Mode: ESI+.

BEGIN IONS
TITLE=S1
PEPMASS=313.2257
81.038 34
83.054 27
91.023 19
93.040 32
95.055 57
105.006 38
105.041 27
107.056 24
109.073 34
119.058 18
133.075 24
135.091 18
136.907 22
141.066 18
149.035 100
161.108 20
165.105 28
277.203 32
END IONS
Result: Neutral losses: 2 H2O to 277.203. By mass alone: 135.091 C8H11N2+, 133.075 C8H9N2+. No confident formula. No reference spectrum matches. Elutes at 4.7 min.

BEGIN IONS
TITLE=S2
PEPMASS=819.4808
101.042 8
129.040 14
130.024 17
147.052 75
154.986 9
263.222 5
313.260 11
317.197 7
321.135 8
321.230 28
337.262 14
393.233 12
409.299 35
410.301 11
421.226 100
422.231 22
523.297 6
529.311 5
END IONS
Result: The ion is C36H78NaO14P2+. A better scan would help confirm this. Elutes at 5.2 min.
Assigned peaks: 529.311 = C24H50O10P+; 317.197 = C16H29O6+; 263.222 = C14H31O4+
Structure candidates for C18H39O7P [2M+Na]+, most likely first: Tri(butoxyethyl)phosphate, CCCCOCCOP(=O)(OCCOCCCC)OCCOCCCC 30%; something else 70%

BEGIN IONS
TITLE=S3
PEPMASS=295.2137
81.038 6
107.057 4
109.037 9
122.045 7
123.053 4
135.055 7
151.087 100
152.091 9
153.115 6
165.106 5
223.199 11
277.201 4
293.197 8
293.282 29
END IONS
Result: Ranked ion formulas (unconfirmed): C15H27N4O2+, score 0.42. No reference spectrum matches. Elutes at 4.7 min.

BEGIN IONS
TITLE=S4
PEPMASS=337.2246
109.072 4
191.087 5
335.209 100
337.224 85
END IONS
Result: Ranked ion formulas (unconfirmed): C17H29N4O3+, score 0.73. The first would be C17H28N4O3 as [M+H]+. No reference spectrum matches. Elutes at 4.6 min.

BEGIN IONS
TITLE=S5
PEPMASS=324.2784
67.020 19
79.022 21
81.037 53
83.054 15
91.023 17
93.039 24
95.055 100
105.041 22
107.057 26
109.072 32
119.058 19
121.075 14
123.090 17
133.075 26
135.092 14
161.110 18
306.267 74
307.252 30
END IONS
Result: Neutral losses: H2O to 306.267. No confident formula. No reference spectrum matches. Elutes at 5.5 min.

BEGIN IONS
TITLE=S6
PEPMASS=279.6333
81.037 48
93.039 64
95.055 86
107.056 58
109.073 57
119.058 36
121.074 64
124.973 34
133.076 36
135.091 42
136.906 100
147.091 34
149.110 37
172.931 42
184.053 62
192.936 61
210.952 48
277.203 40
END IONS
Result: No confident formula. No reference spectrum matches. Elutes at 4.8 min.

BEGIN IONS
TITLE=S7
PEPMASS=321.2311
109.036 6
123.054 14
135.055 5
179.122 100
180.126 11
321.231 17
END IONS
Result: Ranked ion formulas (unconfirmed): C14H33N4O2S+, score 0.10. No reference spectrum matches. Elutes at 4.8 min.

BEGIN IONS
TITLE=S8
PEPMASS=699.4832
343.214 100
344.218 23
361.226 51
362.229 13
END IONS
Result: Tentative composition C39H70O8P+. The selected precursor is its M+2 isotope peak. Elutes at 5.1 min.

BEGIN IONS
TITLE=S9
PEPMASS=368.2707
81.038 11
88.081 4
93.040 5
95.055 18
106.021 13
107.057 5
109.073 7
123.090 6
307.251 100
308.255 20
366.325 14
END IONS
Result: Tentative composition C23H34N3O+. This ion alone may not settle the call. Much of the strong signal is not assigned to this ion. Elutes at 5.3 min.

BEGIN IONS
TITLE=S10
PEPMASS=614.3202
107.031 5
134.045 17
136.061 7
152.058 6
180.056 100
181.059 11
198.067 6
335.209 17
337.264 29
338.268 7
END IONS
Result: No confident formula. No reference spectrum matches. Elutes at 4.6 min.

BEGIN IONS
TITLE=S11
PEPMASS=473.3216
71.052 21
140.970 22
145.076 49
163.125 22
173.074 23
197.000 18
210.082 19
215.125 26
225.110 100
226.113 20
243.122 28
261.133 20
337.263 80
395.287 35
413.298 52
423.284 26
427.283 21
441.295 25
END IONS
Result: Neutral losses: CH4O to 441.295, C2H4O2 to 413.298. By mass alone: 145.076 C9H9N2+. No confident formula. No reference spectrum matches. Elutes at 4.9 min.

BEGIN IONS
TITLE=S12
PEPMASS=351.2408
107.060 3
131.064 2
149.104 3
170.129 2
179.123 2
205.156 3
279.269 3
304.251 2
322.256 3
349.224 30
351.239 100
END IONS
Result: Tentative composition C21H32N2NaO+. This ion alone may not settle the call. Elutes at 5.3 min.

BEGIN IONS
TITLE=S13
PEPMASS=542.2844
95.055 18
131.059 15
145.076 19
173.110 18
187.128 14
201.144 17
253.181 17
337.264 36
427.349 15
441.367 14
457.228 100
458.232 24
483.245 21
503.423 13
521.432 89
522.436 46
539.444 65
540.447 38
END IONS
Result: By mass alone: 145.076 C9H9N2+. No confident formula. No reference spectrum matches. Elutes at 5.0 min.

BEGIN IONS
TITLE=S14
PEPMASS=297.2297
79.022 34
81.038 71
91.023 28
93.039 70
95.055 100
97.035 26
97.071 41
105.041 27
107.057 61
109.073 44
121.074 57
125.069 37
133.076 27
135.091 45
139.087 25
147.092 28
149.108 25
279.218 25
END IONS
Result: Neutral losses: H2O to 279.218. By mass alone: 147.092 C9H11N2+, 135.091 C8H11N2+, 133.076 C8H9N2+. No confident formula. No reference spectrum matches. Elutes at 4.6 min.

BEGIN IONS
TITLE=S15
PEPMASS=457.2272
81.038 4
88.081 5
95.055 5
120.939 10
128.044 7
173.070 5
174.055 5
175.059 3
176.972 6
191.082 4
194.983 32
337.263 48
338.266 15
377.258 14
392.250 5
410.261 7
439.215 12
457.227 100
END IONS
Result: Neutral losses: H2O to 439.215, HPO3 to 377.258. No confident formula. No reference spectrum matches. Elutes at 5.0 min.

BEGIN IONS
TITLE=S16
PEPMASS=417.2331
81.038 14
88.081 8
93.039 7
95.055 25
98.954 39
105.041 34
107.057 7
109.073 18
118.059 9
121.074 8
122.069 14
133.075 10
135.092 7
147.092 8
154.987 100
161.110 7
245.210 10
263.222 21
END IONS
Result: By mass alone: 147.092 C9H11N2+, 135.092 C8H11N2+, 133.075 C8H9N2+. No confident formula. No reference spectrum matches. Elutes at 5.1 min.

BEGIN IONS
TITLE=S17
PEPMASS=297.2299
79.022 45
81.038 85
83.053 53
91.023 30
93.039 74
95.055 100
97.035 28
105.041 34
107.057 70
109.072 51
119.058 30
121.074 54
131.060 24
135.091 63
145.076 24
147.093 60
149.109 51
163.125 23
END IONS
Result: By mass alone: 135.091 C8H11N2+. No confident formula. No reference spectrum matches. Elutes at 5.4 min.

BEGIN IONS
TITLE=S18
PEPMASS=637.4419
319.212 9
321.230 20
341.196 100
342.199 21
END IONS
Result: Ranked ion formulas (unconfirmed): C35H61N2O8+, score 0.08. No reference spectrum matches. Elutes at 5.4 min.

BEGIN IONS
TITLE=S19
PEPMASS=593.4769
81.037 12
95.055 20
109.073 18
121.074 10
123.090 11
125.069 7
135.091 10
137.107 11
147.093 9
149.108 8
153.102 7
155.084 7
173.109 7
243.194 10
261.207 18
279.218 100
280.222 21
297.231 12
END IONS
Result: By mass alone: 153.102 C8H13N2O+, 137.107 C8H13N2+, 135.091 C8H11N2+. No confident formula. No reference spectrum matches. Elutes at 5.4 min.

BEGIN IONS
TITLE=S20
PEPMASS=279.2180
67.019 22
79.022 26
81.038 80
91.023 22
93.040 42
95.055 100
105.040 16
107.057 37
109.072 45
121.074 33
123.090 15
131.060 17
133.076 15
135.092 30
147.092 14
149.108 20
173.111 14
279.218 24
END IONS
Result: By mass alone: 135.092 C8H11N2+, 133.076 C8H9N2+. No confident formula. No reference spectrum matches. Elutes at 4.6 min.

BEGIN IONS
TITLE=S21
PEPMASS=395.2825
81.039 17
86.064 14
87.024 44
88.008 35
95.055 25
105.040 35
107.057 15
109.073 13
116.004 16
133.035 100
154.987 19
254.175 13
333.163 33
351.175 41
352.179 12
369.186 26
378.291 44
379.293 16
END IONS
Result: No confident formula. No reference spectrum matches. Elutes at 5.2 min.

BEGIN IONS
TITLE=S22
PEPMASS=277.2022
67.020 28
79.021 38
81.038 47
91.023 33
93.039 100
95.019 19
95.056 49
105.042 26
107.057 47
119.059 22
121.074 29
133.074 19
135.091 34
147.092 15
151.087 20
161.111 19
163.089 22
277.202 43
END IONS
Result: By mass alone: 135.091 C8H11N2+. No confident formula. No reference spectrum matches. Elutes at 5.2 min.

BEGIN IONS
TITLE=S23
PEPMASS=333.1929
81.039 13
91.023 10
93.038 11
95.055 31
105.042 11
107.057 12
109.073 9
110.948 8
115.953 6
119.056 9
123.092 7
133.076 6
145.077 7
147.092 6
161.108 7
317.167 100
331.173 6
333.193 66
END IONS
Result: Tentative composition C17H25N4O3+. A better scan would help confirm this. Much of the strong signal is not assigned to this ion. Elutes at 5.0 min.

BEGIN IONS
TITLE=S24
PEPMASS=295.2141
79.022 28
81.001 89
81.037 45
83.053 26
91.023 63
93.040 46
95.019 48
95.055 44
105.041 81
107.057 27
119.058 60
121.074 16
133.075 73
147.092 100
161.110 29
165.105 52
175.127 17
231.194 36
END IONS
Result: By mass alone: 133.075 C8H9N2+. No confident formula. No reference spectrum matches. Elutes at 5.3 min.

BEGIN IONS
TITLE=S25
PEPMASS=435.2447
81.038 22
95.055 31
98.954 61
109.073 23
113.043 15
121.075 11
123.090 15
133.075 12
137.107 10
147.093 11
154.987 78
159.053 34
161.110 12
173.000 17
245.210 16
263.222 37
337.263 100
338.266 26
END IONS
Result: By mass alone: 137.107 C8H13N2+, 133.075 C8H9N2+. No confident formula. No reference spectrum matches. Elutes at 5.1 min.

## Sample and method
Sample origin: Chlorophyllum rachodes
Instrument: impact HD
Run details: extract: methanol; material: mushroom fruiting body tissue; setting: wild collected, mushroom festival, rural
Title: Mount Pisgah Mushrooms 2019 Samples
MassIVE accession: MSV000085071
